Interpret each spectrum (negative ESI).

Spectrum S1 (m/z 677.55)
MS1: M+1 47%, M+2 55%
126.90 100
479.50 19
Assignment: Likely inorganic or metal-containing ion. A better scan would help confirm this. RT 9.7 min.

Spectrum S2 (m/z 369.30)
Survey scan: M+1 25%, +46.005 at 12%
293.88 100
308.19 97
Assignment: Ion formula C22H41O4-; adduct and structure open. A better scan would help confirm this. RT 9.7 min.

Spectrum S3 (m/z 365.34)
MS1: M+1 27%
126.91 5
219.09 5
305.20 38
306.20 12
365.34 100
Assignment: Ion formula C24H45O2-; adduct and structure open. A better scan would help confirm this. RT 9.8 min.

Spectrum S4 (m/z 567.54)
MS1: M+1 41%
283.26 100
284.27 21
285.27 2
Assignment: Ion formula C36H71O4-; adduct and structure open. A better scan would help confirm this. RT 9.9 min.

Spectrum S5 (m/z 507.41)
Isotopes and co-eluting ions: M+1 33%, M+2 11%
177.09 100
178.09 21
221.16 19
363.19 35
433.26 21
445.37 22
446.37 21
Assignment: Tentative composition C31H55O5-. A better scan would help confirm this. RT 10.1 min.

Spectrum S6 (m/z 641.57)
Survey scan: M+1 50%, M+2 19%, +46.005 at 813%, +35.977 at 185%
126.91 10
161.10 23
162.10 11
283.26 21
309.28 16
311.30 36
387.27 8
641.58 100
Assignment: Tentative composition C39H77O6-. A better scan would help confirm this. RT 10.3 min.

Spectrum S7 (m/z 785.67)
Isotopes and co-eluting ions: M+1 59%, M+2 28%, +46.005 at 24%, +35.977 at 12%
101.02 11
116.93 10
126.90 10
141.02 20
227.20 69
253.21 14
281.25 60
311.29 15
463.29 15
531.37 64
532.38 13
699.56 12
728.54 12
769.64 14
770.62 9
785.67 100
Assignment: Tentative composition C50H89O6-. A better scan would help confirm this. RT 10.7 min.

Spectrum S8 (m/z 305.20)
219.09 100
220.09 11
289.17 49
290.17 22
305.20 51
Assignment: Tentative composition C15H29O6-. A better scan would help confirm this. RT 10.8 min.

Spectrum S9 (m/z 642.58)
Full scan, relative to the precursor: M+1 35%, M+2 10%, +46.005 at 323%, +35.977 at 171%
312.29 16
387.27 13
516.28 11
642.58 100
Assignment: Tentative composition C39H77O6-. The selected precursor is its M+1 isotope peak. RT 10.9 min.

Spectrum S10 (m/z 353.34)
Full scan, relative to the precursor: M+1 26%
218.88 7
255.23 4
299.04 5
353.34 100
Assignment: Tentative composition C23H45O2-. A better scan would help confirm this. RT 11.1 min.

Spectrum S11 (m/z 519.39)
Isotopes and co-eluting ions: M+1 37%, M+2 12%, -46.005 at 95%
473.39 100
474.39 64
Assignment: Tentative composition C28H55O8-. A better scan would help confirm this. RT 11.1 min.

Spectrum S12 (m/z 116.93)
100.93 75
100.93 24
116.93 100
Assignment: Likely inorganic or metal-containing ion. A better scan would help confirm this. RT 13.6 min.

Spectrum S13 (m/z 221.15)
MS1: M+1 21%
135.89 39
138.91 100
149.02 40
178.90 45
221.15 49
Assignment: Tentative composition C14H21O2-. A better scan would help confirm this. RT 13.7 min.

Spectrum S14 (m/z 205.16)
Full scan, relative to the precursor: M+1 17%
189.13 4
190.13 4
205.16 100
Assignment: Ion formula C14H21O-; adduct and structure open. A better scan would help confirm this. RT 14.6 min.
Candidates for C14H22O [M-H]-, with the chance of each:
  2,4-di-tert-Butylphenol, CC(C)(C)c1ccc(O)c(C(C)(C)C)c1 (0.09)
  2,5-Di-tert-butylphenol, CC(C)(C)c1ccc(C(C)(C)C)c(O)c1 (0.06)
  2,6-Di-tert-butylphenol, CC(C)(C)c1cccc(C(C)(C)C)c1O (0.05)
  3,5-Di-tert-butylphenol, CC(C)(C)c1cc(O)cc(C(C)(C)C)c1 (0.04)
  none of these (0.76)

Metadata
Source: Asparagopsis taxiformis
Instrument: Bruker timsTOF
Preparation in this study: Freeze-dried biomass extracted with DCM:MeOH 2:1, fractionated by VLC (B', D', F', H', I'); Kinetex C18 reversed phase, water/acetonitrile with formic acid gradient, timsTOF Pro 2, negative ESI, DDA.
Sample: time: Summer; material: gametophyte thalli; sampling year: 2022; month: 6
Title: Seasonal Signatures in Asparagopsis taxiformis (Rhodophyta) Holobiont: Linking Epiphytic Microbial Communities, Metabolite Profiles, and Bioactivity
